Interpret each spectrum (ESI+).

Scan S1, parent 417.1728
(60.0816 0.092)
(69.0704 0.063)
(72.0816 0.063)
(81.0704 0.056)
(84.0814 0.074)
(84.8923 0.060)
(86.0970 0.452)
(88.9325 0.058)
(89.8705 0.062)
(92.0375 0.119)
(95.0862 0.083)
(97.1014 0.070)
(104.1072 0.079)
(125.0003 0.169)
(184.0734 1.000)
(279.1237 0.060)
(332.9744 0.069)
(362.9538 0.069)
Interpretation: By mass alone: 104.1072 C5H14NO+, 97.1014 C7H13+, 95.0862 C7H11+, 86.0970 C5H12N+, 84.0814 C5H10N+. No formula scored well. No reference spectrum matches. It comes off at 15.3 min.

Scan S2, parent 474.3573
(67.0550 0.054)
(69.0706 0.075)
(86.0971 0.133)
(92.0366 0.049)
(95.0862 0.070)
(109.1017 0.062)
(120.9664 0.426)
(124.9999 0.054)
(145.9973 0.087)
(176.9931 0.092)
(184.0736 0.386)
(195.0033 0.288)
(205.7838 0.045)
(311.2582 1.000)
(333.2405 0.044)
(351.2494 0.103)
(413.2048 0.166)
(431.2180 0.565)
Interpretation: By mass alone: 109.1017 C8H13+, 95.0862 C7H11+, 86.0971 C5H12N+, 69.0706 C5H9+, 67.0550 C5H7+. No formula scored well. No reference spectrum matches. It comes off at 15.2 min.

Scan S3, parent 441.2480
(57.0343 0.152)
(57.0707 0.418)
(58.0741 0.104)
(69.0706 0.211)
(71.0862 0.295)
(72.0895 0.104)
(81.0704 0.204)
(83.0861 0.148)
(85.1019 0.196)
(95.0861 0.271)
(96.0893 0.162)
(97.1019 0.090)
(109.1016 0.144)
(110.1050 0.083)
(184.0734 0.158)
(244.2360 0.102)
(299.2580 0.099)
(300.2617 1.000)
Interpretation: By mass alone: 95.0861 C7H11+, 81.0704 C6H9+, 71.0862 C5H11+, 69.0706 C5H9+, 57.0707 C4H9+. No formula scored well. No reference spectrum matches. It comes off at 15.0 min.

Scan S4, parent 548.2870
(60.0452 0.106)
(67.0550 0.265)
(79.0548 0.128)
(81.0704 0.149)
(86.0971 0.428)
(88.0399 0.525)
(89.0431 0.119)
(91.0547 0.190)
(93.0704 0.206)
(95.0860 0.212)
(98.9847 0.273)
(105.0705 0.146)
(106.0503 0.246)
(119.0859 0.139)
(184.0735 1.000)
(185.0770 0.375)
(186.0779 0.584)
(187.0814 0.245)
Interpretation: By mass alone: 106.0503 C3H8NO3+, 95.0860 C7H11+, 88.0399 C3H6NO2+, 86.0971 C5H12N+, 67.0550 C5H7+. No formula scored well. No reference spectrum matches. It comes off at 15.3 min.

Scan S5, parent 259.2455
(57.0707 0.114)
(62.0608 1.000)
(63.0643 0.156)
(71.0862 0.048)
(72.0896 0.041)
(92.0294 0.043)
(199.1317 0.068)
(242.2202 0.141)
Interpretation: Mass differences fit NH3 to 242.2202. [M+H]+ of C15H31NO2; a weak lead is NAE 13:0, CCCCCCCCCCCCC(=O)NCCO or something close to it. What was isolated is the M+1 isotope of that ion. It comes off at 15.3 min.

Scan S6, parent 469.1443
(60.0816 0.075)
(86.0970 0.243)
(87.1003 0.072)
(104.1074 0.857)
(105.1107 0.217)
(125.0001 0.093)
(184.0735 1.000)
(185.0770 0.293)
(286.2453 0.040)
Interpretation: By mass alone: 104.1074 C5H14NO+, 86.0970 C5H12N+, 60.0816 C3H10N+. No formula scored well. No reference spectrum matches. It comes off at 14.8 min.

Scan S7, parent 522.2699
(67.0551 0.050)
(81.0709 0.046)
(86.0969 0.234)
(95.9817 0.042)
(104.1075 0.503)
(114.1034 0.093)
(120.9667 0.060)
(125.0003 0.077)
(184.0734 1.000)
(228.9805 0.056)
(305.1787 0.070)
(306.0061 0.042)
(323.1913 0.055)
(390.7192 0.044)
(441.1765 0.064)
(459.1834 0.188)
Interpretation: By mass alone: 104.1075 C5H14NO+, 86.0969 C5H12N+. No formula scored well. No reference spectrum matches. It comes off at 15.0 min.

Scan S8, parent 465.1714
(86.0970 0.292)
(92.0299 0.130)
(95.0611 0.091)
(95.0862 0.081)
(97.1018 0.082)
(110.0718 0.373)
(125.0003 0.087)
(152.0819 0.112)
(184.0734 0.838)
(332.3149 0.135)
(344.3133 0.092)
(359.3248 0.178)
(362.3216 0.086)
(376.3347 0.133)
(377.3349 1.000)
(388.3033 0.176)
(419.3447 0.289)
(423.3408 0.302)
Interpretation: By mass alone: 152.0819 C7H10N3O+, 110.0718 C5H8N3+, 97.1018 C7H13+, 95.0611 C5H7N2+, 86.0970 C5H12N+. No formula scored well. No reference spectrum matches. It comes off at 14.9 min.

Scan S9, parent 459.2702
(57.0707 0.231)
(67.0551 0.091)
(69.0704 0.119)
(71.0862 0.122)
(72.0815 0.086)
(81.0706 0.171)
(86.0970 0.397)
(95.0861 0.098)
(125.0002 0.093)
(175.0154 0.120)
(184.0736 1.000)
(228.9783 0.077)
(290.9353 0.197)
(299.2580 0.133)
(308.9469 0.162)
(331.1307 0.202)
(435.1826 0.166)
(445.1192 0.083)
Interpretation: By mass alone: 86.0970 C5H12N+, 81.0706 C6H9+, 71.0862 C5H11+, 69.0704 C5H9+, 57.0707 C4H9+. No formula scored well. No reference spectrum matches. It comes off at 15.0 min.

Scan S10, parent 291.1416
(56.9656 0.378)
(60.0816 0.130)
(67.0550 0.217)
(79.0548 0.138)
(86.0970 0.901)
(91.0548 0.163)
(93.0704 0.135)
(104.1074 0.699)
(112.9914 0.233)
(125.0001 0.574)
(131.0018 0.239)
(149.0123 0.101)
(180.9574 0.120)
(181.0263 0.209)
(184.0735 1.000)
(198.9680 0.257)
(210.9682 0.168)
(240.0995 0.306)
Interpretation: By mass alone: 104.1074 C5H14NO+, 91.0548 C7H7+, 86.0970 C5H12N+, 79.0548 C6H7+, 67.0550 C5H7+. No formula scored well. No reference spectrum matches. It comes off at 14.7 min.

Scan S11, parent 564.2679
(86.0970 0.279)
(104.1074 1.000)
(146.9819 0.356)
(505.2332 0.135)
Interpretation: By mass alone: 104.1074 C5H14NO+, 86.0970 C5H12N+. No formula scored well. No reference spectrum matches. It comes off at 15.0 min.

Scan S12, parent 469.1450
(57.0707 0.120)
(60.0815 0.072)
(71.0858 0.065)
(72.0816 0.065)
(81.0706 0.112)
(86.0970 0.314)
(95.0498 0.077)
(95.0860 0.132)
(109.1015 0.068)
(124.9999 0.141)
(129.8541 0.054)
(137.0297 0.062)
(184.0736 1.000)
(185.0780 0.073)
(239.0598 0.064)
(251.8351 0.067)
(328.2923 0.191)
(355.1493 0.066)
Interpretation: By mass alone: 95.0860 C7H11+, 95.0498 C6H7O+, 86.0970 C5H12N+, 81.0706 C6H9+, 60.0815 C3H10N+. No formula scored well. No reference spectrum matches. It comes off at 15.3 min.

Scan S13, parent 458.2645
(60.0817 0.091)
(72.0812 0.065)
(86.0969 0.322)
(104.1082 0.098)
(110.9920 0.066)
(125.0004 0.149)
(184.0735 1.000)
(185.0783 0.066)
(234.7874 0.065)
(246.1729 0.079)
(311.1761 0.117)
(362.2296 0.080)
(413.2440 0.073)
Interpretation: By mass alone: 86.0969 C5H12N+, 72.0812 C4H10N+. No formula scored well. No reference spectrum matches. It comes off at 14.8 min.

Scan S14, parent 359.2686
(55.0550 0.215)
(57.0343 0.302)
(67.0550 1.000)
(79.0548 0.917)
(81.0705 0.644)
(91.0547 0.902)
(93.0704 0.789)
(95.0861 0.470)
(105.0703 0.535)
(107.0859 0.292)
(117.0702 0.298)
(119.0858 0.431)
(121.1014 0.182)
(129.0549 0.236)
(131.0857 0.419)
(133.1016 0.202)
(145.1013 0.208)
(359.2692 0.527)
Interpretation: By mass alone: 93.0704 C7H9+, 91.0547 C7H7+, 81.0705 C6H9+, 79.0548 C6H7+, 67.0550 C5H7+. Candidate ion formulas, none certain: C22H35N2O2+ (score 0.48, explains 92%). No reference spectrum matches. It comes off at 14.7 min.

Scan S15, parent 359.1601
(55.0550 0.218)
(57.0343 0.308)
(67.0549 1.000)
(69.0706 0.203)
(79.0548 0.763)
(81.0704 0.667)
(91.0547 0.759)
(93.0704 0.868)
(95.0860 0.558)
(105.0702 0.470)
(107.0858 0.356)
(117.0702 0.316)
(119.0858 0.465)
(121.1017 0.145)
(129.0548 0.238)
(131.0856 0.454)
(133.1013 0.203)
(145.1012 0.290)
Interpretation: By mass alone: 93.0704 C7H9+, 91.0547 C7H7+, 81.0704 C6H9+, 79.0548 C6H7+, 67.0549 C5H7+. No formula scored well. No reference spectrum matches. It comes off at 14.8 min.

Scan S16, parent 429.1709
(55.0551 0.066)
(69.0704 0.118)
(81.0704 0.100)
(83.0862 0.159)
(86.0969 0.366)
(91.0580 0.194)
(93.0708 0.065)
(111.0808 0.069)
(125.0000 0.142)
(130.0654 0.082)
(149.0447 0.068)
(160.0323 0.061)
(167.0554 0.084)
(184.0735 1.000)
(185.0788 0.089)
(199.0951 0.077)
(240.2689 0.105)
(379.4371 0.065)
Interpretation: By mass alone: 130.0654 C9H8N+, 86.0969 C5H12N+, 83.0862 C6H11+, 81.0704 C6H9+, 69.0704 C5H9+. No formula scored well. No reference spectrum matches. It comes off at 15.1 min.

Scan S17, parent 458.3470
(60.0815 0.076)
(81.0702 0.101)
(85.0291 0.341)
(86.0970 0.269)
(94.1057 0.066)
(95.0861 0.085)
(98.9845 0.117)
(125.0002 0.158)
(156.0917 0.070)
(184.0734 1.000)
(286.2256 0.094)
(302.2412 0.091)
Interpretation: By mass alone: 95.0861 C7H11+, 86.0970 C5H12N+, 85.0291 C4H5O2+, 81.0702 C6H9+, 60.0815 C3H10N+. No formula scored well. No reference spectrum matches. It comes off at 14.9 min.

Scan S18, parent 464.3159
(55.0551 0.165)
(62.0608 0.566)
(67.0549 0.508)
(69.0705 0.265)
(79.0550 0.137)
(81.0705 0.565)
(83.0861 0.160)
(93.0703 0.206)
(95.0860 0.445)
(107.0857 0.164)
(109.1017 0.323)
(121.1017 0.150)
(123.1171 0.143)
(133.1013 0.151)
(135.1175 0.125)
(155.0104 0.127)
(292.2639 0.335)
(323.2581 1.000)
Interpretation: By mass alone: 109.1017 C8H13+, 95.0860 C7H11+, 81.0705 C6H9+, 67.0549 C5H7+, 62.0608 C2H8NO+. Candidate ion formulas, none certain: C30H42NO3+ (score 0.84, explains 89%). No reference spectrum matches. It comes off at 15.0 min.

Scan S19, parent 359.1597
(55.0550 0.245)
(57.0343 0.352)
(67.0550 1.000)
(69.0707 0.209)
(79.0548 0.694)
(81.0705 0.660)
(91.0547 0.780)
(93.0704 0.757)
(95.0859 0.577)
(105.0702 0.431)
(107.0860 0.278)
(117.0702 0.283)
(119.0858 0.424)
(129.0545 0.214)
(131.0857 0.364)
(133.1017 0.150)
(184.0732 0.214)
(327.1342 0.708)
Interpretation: Mass differences fit CH4O to 327.1342. By mass alone: 93.0704 C7H9+, 91.0547 C7H7+, 81.0705 C6H9+, 79.0548 C6H7+, 67.0550 C5H7+. Candidate ion formulas, none certain: C19H23N2O5+ (score 0.65, explains 95%). The first would be C19H22N2O5 as [M+H]+. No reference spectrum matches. It comes off at 15.3 min.

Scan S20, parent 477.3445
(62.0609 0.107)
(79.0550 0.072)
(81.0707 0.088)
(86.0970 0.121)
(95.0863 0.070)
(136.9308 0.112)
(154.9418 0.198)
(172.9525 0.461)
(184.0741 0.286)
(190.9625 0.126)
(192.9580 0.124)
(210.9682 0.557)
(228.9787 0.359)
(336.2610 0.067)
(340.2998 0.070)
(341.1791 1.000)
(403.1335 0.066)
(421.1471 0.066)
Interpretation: By mass alone: 95.0863 C7H11+, 86.0970 C5H12N+, 81.0707 C6H9+, 79.0550 C6H7+. No formula scored well. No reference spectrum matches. It comes off at 15.0 min.

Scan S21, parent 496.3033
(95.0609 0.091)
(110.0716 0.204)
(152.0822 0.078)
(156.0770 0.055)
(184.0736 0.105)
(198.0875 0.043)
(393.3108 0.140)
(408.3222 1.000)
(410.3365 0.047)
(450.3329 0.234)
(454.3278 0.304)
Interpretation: Ion formula probably C23H47NO8P+. A better scan would help confirm this. It comes off at 14.8 min.

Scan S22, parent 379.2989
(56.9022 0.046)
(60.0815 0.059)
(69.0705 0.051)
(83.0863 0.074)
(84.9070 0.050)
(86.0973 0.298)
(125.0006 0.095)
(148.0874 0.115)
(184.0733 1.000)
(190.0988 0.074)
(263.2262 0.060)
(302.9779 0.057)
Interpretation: By mass alone: 148.0874 C8H10N3+, 86.0973 C5H12N+, 83.0863 C6H11+, 69.0705 C5H9+, 60.0815 C3H10N+. No formula scored well. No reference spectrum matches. It comes off at 15.0 min.

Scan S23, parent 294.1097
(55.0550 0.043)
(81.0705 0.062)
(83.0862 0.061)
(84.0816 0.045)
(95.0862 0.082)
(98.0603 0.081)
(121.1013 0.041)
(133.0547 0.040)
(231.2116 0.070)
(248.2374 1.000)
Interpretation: By mass alone: 98.0603 C5H8NO+, 95.0862 C7H11+, 83.0862 C6H11+, 81.0705 C6H9+. No formula scored well. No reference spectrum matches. It comes off at 14.9 min.

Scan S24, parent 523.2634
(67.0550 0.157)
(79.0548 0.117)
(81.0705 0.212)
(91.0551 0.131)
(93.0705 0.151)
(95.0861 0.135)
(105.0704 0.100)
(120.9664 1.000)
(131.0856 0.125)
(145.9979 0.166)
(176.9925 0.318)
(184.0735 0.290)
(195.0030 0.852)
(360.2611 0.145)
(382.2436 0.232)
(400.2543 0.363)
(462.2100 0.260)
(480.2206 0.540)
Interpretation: By mass alone: 95.0861 C7H11+, 93.0705 C7H9+, 91.0551 C7H7+, 81.0705 C6H9+, 67.0550 C5H7+. No formula scored well. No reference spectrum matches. It comes off at 14.9 min.

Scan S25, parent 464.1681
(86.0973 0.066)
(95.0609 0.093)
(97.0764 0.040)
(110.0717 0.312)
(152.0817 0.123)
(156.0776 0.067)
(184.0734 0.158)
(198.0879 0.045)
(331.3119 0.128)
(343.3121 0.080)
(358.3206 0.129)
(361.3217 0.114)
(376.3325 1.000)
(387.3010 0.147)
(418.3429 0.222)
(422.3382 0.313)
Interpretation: By mass alone: 156.0776 C6H10N3O2+, 152.0817 C7H10N3O+, 110.0717 C5H8N3+, 95.0609 C5H7N2+. No formula scored well. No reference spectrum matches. It comes off at 14.9 min.

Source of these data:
Organism or sample type: Caenorhabditis elegans
MS platform: Q Exactive HF
Preparation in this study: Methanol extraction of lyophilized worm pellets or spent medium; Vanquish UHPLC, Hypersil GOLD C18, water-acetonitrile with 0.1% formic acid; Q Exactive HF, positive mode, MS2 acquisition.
Sample metadata: genotype: wild type (N2); method: MS2 acquisition: prm; material: worm body (endo-metabolome)
Title: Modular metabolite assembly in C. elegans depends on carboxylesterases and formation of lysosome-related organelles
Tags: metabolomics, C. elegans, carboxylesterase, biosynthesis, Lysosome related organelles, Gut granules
